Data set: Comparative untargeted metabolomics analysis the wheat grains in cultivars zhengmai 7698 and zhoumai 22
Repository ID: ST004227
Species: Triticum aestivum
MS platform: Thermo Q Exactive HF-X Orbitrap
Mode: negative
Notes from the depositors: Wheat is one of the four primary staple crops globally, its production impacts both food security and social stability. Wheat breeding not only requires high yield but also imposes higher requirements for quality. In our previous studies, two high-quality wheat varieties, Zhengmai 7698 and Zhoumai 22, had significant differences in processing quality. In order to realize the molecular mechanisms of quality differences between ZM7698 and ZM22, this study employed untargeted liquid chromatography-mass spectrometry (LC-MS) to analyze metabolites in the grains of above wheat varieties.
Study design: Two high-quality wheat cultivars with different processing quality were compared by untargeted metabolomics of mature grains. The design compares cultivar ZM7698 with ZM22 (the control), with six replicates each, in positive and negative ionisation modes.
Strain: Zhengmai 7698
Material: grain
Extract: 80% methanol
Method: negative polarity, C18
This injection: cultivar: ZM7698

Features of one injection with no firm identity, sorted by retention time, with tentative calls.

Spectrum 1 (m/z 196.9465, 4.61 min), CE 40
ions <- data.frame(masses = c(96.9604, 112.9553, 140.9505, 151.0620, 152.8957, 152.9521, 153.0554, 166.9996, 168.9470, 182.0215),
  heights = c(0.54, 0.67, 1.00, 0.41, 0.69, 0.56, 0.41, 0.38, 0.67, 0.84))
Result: No annotation. The spectrum may be mixed.

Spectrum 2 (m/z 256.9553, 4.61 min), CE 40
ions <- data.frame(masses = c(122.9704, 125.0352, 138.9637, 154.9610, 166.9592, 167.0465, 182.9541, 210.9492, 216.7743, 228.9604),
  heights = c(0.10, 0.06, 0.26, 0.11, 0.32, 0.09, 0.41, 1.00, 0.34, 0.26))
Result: Likely inorganic or metal-containing ion. The spectrum may be mixed.

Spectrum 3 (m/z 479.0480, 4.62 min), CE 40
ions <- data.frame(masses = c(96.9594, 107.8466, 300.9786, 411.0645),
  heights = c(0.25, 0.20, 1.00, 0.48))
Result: Likely inorganic or metal-containing ion. The spectrum may be mixed.

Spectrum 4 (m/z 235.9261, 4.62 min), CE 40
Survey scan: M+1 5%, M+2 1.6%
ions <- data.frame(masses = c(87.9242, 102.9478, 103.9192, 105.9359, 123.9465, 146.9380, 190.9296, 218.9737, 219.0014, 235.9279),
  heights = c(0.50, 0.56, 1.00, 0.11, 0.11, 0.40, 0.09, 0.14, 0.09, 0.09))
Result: Likely inorganic or metal-containing ion.

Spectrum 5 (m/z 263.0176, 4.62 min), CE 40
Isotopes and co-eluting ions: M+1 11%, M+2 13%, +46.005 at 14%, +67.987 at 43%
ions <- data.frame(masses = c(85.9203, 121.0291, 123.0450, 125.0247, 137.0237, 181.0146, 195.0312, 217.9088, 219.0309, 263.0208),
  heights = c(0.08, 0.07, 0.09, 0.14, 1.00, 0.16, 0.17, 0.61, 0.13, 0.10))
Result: Ion formula C10H8NaO7-; adduct and structure open. This ion alone may not settle the call.

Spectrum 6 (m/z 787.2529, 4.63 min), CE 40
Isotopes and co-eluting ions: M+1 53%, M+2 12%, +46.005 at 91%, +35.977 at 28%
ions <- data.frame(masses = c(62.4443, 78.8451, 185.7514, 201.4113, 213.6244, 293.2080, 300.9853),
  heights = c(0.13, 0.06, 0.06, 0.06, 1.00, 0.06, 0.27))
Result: Tentative composition C31H47O23-. This scan alone may not settle the call. Some main peaks are unassigned, so the spectrum may be mixed.

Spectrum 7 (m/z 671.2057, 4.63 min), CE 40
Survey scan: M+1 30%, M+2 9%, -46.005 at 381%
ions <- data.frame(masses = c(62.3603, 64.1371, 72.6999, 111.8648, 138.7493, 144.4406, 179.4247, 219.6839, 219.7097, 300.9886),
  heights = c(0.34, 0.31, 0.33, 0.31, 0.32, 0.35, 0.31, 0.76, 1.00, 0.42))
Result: Tentative composition C26H39O20-. This scan alone may not settle the call. Some main peaks are unassigned, so the spectrum may be mixed.

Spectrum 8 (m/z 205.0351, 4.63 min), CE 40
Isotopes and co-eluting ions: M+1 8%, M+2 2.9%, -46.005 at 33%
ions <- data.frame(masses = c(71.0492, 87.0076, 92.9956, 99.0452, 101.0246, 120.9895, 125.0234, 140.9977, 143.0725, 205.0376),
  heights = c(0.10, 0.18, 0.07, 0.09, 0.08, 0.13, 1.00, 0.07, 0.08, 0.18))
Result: Tentative composition C7H9O7-. Likely class: Carboxylic acids and derivatives.
Peaks:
71.0492 = C4H7O- (C3H2O6 lost)
87.0076 = C3H3O3- (C4H6O4 lost)
99.0452 = C5H7O2- (C2H2O5 lost)
101.0246 = C4H5O3- (C3H4O4 lost)
125.0234 = C6H5O3- (CH4O4 lost)

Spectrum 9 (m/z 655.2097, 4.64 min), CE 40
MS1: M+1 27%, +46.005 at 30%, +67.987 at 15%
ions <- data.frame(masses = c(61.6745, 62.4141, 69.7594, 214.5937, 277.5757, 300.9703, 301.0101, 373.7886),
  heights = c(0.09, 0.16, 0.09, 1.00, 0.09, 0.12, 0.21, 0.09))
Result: Tentative composition C26H39O19-. This scan alone may not settle the call. Some main peaks are unassigned, so the spectrum may be mixed.

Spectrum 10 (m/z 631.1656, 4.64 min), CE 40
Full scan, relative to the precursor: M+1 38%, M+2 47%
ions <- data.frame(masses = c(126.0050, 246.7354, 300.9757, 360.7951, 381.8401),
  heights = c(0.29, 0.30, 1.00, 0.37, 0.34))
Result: Ion formula C24H36ClO17-; adduct and structure open. This ion alone may not settle the call. Some main peaks are unassigned, so the spectrum may be mixed.

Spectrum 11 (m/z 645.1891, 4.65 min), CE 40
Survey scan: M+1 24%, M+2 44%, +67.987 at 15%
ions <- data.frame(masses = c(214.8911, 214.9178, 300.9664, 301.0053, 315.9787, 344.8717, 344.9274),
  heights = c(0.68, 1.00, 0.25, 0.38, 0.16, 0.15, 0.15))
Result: Tentative composition C24H37O20-. This scan alone may not settle the call. Some main peaks are unassigned, so the spectrum may be mixed.

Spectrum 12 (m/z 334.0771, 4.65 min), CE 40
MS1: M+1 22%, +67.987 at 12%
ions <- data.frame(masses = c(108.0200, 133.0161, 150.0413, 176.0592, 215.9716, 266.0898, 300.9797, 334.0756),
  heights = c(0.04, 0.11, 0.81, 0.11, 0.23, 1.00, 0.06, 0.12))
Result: Ion formula C11H13N5NaO6-; adduct and structure open. This ion alone may not settle the call.

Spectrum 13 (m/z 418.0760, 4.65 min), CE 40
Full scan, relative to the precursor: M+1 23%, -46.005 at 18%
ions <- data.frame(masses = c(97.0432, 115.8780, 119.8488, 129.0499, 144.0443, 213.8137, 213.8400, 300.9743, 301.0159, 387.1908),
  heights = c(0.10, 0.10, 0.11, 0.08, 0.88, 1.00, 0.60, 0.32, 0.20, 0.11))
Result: Tentative composition C17H17NNaO10-. This ion alone may not settle the call. Some main peaks are unassigned, so the spectrum may be mixed.

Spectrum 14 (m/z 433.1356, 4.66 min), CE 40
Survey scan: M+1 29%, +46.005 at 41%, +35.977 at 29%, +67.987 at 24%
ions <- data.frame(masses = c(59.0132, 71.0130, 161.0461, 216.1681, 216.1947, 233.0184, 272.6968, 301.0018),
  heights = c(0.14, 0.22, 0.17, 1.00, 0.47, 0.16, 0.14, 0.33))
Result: Tentative composition C18H25O12-. This scan alone may not settle the call. Some main peaks are unassigned, so the spectrum may be mixed.

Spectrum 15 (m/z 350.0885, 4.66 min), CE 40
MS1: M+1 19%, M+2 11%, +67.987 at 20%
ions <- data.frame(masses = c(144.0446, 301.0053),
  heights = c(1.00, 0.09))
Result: Tentative composition C16H16NO8-.
Peaks:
144.0446 = C9H6NO-
